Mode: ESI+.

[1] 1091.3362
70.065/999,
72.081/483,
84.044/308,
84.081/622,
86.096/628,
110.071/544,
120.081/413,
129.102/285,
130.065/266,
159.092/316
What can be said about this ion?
Small ions: 159.092 C10H11N2+, 130.065 C9H8N+, 129.102 C6H13N2O+, 120.081 C8H10N+, 110.071 C5H8N3+, 86.096 C5H12N+, 84.081 C5H10N+, 84.044 C4H6NO+, 72.081 C4H10N+, 70.065 C4H8N+. Formula: undetermined. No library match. RT 4.9 min.

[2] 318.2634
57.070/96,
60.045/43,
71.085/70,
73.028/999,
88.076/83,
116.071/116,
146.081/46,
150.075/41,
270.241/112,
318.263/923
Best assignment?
Tentative composition C17H36NO4+. RT 6.2 min.
Assigned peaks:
57.070 C4H9+
60.045 C2H6NO+
71.085 C5H11+
73.028 C3H5O2+
88.076 C4H10NO+
116.071 C5H10NO2+
146.081 C6H12NO3+
150.075 C5H12NO4+
270.241 C16H32NO2+ loss of CH4O2
318.263 C17H36NO4+ precursor

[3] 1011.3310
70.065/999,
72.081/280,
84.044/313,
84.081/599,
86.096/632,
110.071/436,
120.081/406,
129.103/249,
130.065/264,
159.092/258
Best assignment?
Small ions: 159.092 C10H11N2+, 130.065 C9H8N+, 129.103 C6H13N2O+, 120.081 C8H10N+, 110.071 C5H8N3+, 86.096 C5H12N+, 84.081 C5H10N+, 84.044 C4H6NO+, 72.081 C4H10N+, 70.065 C4H8N+. Formula: undetermined. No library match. RT 4.9 min.

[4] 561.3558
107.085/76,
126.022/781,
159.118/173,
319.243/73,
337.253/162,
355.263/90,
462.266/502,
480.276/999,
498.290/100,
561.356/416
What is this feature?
Tentative composition C28H53N2O7S+. RT 5.1 min.
Assigned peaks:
107.085 C8H11+
126.022 C2H8NO3S+
462.266 C26H40NO4S+ loss of C2H13NO3
480.276 C26H42NO5S+ loss of C2H11NO2
561.356 C28H53N2O7S+ precursor

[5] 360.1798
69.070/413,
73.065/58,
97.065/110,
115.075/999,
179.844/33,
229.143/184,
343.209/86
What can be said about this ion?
Tentative composition C20H26NO5+. This spectrum alone may not be enough to confirm it. RT 6.9 min.
Assigned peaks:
69.070 C5H9+
73.065 C4H9O+
97.065 C6H9O+
115.075 C6H11O2+
229.143 C12H21O4+

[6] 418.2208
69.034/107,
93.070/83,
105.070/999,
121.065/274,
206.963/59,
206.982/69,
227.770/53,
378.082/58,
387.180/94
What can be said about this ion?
Small ions: 121.065 C8H9O+, 105.070 C8H9+, 93.070 C7H9+, 69.034 C4H5O+. Tentative formulas, best first: C23H32NO6+ (score 0.13, explains 71%). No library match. RT 6.3 min.

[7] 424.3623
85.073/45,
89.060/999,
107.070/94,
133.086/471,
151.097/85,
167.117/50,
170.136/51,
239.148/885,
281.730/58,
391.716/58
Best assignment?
Likely Laureth-5, CCCCCCCCCCCCOCCOCCOCCOCCOCCO or a close isomer (C22H46O6, [M+NH4]+). Likely class: Organooxygen compounds. RT 8.2 min.
Assigned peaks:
107.070 C4H11O3+
239.148 C10H23O6+
Ranked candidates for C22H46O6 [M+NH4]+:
Laureth-5, CCCCCCCCCCCCOCCOCCOCCOCCOCCO (0.48)
CCCCCCCCCCC(C)OCCOCCOCCOCCOCCO (0.17)
CCCCCCCCCC(CC)OCCOCCOCCOCCOCCO (0.09)
CCCCCCCC(CCCC)OCCOCCOCCOCCOCCO (0.04)
other (0.22)

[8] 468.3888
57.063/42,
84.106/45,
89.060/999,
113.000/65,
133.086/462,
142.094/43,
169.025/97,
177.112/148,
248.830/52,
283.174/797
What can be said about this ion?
Ion C24H54NO7+, likely [M+NH4]+ of C24H50O7; structure open. Likely class: Organooxygen compounds. RT 8.2 min.
Assigned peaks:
283.174 C12H27O7+
Ranked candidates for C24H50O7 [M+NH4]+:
Hexaethylene glycol monododecyl ether, CCCCCCCCCCCCOCCOCCOCCOCCOCCOCCO (0.15)
CCCCCCCCCCC(C)OCCOCCOCCOCCOCCOCCO (in silico) (0.05)
CCCCCCCC(CCCC)OCCOCCOCCOCCOCCOCCO (0.04)
other (0.76)

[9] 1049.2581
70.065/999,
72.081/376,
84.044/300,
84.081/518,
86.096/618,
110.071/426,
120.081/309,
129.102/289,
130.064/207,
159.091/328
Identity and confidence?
Small ions: 159.091 C10H11N2+, 130.064 C9H8N+, 129.102 C6H13N2O+, 120.081 C8H10N+, 110.071 C5H8N3+, 86.096 C5H12N+, 84.081 C5H10N+, 84.044 C4H6NO+, 72.081 C4H10N+, 70.065 C4H8N+. Formula: undetermined. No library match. RT 4.9 min.

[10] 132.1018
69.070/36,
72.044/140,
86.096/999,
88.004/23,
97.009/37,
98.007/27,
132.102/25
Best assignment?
Tentatively Leucine, CC(C)CC(N)C(=O)O or a related isomer (C6H13NO2, [M+H]+). Likely class: Carboxylic acids and derivatives. RT 5.9 min.
Assigned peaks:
72.044 C3H6NO+ loss of C3H8O
86.096 C5H12N+ loss of CH2O2
132.102 C6H14NO2+ precursor
Ranked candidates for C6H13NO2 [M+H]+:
Leucine, CC(C)CC(N)C(=O)O (0.68)
Isoleucine, CCC(C)C(N)C(=O)O (0.04)
other (0.28)

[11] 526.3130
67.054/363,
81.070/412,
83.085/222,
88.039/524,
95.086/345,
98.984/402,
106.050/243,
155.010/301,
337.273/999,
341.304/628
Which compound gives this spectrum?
Probably LPS 18:0, C24H48NO9P, as [M+H]+. RT 6.3 min.
Assigned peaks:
67.054 C5H7+
81.070 C6H9+
83.085 C6H11+
88.039 C3H6NO2+
95.086 C7H11+
98.984 H4O4P+
106.050 C3H8NO3+
155.010 C3H8O5P+
337.273 C21H37O3+
341.304 C21H41O3+

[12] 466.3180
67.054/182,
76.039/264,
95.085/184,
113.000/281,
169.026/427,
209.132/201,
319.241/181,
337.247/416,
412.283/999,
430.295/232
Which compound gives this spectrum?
Small ions: 95.085 C7H11+, 76.039 C2H6NO2+, 67.054 C5H7+. Formula: undetermined. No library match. RT 5.7 min.

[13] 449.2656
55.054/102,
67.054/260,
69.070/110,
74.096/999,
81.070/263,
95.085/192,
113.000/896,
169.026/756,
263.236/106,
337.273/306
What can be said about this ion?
The ion is C22H42O7P+. RT 6.5 min.
Assigned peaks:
55.054 C4H7+
67.054 C5H7+
69.070 C5H9+
81.070 C6H9+
95.085 C7H11+
113.000 CH6O4P+
169.026 C4H10O5P+
263.236 C18H31O+
337.273 C21H37O3+

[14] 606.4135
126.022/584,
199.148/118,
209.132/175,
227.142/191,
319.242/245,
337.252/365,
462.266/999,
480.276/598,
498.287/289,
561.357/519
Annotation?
Losses from the precursor: C2H7N to 561.357. Formula: undetermined. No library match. RT 5.7 min.

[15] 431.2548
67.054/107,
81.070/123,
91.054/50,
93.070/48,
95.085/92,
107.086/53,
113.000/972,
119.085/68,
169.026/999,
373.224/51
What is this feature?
Tentative composition C22H40O6P+. This ion alone may not settle the call. RT 6.7 min.
Assigned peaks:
67.054 C5H7+
81.070 C6H9+
91.054 C7H7+
93.070 C7H9+
95.085 C7H11+
107.086 C8H11+
113.000 CH6O4P+
119.085 C9H11+
169.026 C4H10O5P+

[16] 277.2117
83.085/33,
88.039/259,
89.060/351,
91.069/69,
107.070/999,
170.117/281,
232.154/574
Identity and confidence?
Ion C13H29N2O4+, likely [M+NH4]+ of C13H25NO4; structure open. RT 4.9 min.
Assigned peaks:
88.039 C3H6NO2+
89.060 C4H9O2+
107.070 C4H11O3+
232.154 C11H22NO4+ loss of C2H7N

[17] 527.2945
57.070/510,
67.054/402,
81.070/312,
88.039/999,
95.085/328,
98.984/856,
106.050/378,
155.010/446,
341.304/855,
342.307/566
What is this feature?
Small ions: 106.050 C3H8NO3+, 95.085 C7H11+, 88.039 C3H6NO2+, 81.070 C6H9+, 67.054 C5H7+, 57.070 C4H9+. Formula: undetermined. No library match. RT 7.3 min.

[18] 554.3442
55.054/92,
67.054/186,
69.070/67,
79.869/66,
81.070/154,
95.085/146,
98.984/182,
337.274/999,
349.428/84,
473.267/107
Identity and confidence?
The ion is C26H53NO9P+. Likely class: Glycerophospholipids. A better scan would help confirm this. RT 6.0 min.
Assigned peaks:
55.054 C4H7+
67.054 C5H7+
69.070 C5H9+
81.070 C6H9+
95.085 C7H11+
98.984 H4O4P+
337.274 C21H37O3+

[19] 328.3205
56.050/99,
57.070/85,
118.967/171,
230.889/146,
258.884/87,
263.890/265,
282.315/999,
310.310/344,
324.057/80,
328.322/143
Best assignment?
Losses from the precursor: H2O to 310.310, CH2O2 to 282.315. Tentative formulas, best first: C20H42NO2+ (score 0.95, explains 40%). The first would be C20H41NO2 as [M+H]+. If C20H42NO2+: peaks explained: 310.310 C20H40NO+, 282.315 C19H40N+, 57.070 C4H9+, 56.050 C3H6N+. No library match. RT 8.1 min.

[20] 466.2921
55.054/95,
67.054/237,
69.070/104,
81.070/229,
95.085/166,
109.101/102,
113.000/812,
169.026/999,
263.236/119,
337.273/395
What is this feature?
Tentatively CCCCCC=CCC=CCCCCCCCC(=O)OCC(O)COP(=O)(O)OC or a related isomer (C22H41O7P, [M+NH4]+). Likely class: Glycerophospholipids. RT 7.1 min.
Assigned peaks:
55.054 C4H7+
67.054 C5H7+
69.070 C5H9+
81.070 C6H9+
95.085 C7H11+
109.101 C8H13+
113.000 CH6O4P+
169.026 C4H10O5P+
263.236 C18H31O+
337.273 C21H37O3+
Ranked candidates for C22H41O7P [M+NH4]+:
CCCCCC=CCC=CCCCCCCCC(=O)OCC(O)COP(=O)(O)OC (0.60)
other (0.40)

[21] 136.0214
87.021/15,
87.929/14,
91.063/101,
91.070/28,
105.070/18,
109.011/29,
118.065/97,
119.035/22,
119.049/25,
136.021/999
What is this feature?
Tentative composition C7H6NS+. RT 5.1 min.

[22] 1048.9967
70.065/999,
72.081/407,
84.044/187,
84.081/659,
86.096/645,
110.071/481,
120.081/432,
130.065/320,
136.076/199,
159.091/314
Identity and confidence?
Small ions: 159.091 C10H11N2+, 136.076 C8H10NO+, 130.065 C9H8N+, 120.081 C8H10N+, 110.071 C5H8N3+, 86.096 C5H12N+, 84.081 C5H10N+, 84.044 C4H6NO+, 72.081 C4H10N+, 70.065 C4H8N+. Formula: undetermined. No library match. RT 4.9 min.

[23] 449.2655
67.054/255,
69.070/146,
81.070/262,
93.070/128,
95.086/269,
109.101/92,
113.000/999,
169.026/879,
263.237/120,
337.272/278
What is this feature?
Tentatively CCCCCC=CCC=CCCCCCCCC(=O)OCC(O)COP(=O)(O)OC or a related isomer (C22H41O7P, [M+H]+). Likely class: Glycerophospholipids. RT 7.6 min.
Assigned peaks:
67.054 C5H7+
69.070 C5H9+
81.070 C6H9+
93.070 C7H9+
95.086 C7H11+
109.101 C8H13+
113.000 CH6O4P+
169.026 C4H10O5P+
263.237 C18H31O+
Ranked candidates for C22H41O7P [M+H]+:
CCCCCC=CCC=CCCCCCCCC(=O)OCC(O)COP(=O)(O)OC (0.53)
CCCCCC=CCC=CCCCCCCCC(=O)OC(CO)COP(=O)(O)OC (in silico) (0.04)
other (0.43)

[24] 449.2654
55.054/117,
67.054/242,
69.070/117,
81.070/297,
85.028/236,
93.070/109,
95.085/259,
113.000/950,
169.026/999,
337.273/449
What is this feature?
Tentatively CCCCCC=CCC=CCCCCCCCC(=O)OCC(O)COP(=O)(O)OC or a related isomer (C22H41O7P, [M+H]+). RT 7.0 min.
Assigned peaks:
55.054 C4H7+
67.054 C5H7+
69.070 C5H9+
81.070 C6H9+
85.028 C4H5O2+
93.070 C7H9+
95.085 C7H11+
113.000 CH6O4P+
169.026 C4H10O5P+
337.273 C21H37O3+
Ranked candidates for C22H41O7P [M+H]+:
CCCCCC=CCC=CCCCCCCCC(=O)OCC(O)COP(=O)(O)OC (0.53)
CCCCCC=CCC=CCCCCCCCC(=O)OC(CO)COP(=O)(O)OC (in silico) (0.04)
other (0.43)

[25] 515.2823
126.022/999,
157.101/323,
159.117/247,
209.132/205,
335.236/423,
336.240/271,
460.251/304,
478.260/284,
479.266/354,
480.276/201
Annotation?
Small ions: 159.117 C12H15+, 157.101 C12H13+. Formula: undetermined. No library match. RT 5.2 min.

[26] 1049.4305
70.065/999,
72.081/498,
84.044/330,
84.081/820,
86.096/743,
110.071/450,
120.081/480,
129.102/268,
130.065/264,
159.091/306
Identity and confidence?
Small ions: 159.091 C10H11N2+, 130.065 C9H8N+, 129.102 C6H13N2O+, 120.081 C8H10N+, 110.071 C5H8N3+, 86.096 C5H12N+, 84.081 C5H10N+, 84.044 C4H6NO+, 72.081 C4H10N+, 70.065 C4H8N+. Formula: undetermined. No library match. RT 4.9 min.

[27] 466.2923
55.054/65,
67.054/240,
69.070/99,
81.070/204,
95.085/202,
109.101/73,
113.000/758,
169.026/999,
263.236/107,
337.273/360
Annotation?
Tentatively CCCCCC=CCC=CCCCCCCCC(=O)OCC(O)COP(=O)(O)OC or a related isomer (C22H41O7P, [M+NH4]+). Likely class: Glycerophospholipids. RT 6.7 min.
Assigned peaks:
55.054 C4H7+
67.054 C5H7+
69.070 C5H9+
81.070 C6H9+
95.085 C7H11+
109.101 C8H13+
113.000 CH6O4P+
169.026 C4H10O5P+
263.236 C18H31O+
337.273 C21H37O3+
Ranked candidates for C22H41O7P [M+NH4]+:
CCCCCC=CCC=CCCCCCCCC(=O)OCC(O)COP(=O)(O)OC (0.60)
other (0.40)

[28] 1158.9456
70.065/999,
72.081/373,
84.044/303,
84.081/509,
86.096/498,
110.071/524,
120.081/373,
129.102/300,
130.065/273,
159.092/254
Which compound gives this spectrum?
Small ions: 159.092 C10H11N2+, 130.065 C9H8N+, 129.102 C6H13N2O+, 120.081 C8H10N+, 110.071 C5H8N3+, 86.096 C5H12N+, 84.081 C5H10N+, 84.044 C4H6NO+, 72.081 C4H10N+, 70.065 C4H8N+. Formula: undetermined. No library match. RT 4.9 min.

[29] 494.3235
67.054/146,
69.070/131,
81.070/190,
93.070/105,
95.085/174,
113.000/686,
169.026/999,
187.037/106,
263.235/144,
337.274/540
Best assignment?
Ion C24H49NO7P+, likely [M+NH4]+ of C24H45O7P; structure open. Likely class: Glycerophospholipids. RT 6.5 min.
Assigned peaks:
67.054 C5H7+
69.070 C5H9+
81.070 C6H9+
93.070 C7H9+
95.085 C7H11+
113.000 CH6O4P+
169.026 C4H10O5P+
187.037 C4H12O6P+
337.274 C21H37O3+

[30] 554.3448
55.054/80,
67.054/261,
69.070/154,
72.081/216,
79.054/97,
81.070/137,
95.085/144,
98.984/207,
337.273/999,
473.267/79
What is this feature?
Tentative formulas, best first: C26H53NO9P+ (score 0.78, explains 91%). The first would be C26H52NO9P as [M+H]+. If C26H53NO9P+: fragment formulas: 473.267 C24H42O7P+, 337.273 C21H37O3+, 98.984 H4O4P+, 95.085 C7H11+, 81.070 C6H9+, 79.054 C6H7+, 72.081 C4H10N+, 69.070 C5H9+, 67.054 C5H7+, 55.054 C4H7+. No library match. RT 7.4 min.

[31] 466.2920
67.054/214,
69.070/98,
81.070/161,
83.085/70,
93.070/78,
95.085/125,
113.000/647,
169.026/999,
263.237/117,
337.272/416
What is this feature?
Tentatively CCCCCC=CCC=CCCCCCCCC(=O)OCC(O)COP(=O)(O)OC or a related isomer (C22H41O7P, [M+NH4]+). Likely class: Glycerophospholipids. RT 7.5 min.
Assigned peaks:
67.054 C5H7+
69.070 C5H9+
81.070 C6H9+
83.085 C6H11+
93.070 C7H9+
95.085 C7H11+
113.000 CH6O4P+
169.026 C4H10O5P+
263.237 C18H31O+
337.272 C21H37O3+
Ranked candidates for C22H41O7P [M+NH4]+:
CCCCCC=CCC=CCCCCCCCC(=O)OCC(O)COP(=O)(O)OC (0.60)
other (0.40)

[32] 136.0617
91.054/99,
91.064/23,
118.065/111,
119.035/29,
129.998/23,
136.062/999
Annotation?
Tentative composition C5H6N5+. RT 7.9 min.

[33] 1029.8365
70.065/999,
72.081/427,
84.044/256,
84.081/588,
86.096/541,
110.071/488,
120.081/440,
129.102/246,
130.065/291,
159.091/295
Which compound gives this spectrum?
Small ions: 159.091 C10H11N2+, 130.065 C9H8N+, 129.102 C6H13N2O+, 120.081 C8H10N+, 110.071 C5H8N3+, 86.096 C5H12N+, 84.081 C5H10N+, 84.044 C4H6NO+, 72.081 C4H10N+, 70.065 C4H8N+. Formula: undetermined. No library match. RT 4.9 min.

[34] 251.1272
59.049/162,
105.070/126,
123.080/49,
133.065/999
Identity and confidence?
Ion C14H19O4+, likely [M+H]+ of C14H18O4; structure open. RT 7.3 min.
Assigned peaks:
59.049 C3H7O+
105.070 C8H9+
123.080 C8H11O+
133.065 C9H9O+

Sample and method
Species: Mus musculus
Instrument: Q Exactive
Sample: genotype: wild type; material: gallbladder; extract: 70% methanol
Project: BAAT knockout mouse metabolome
MassIVE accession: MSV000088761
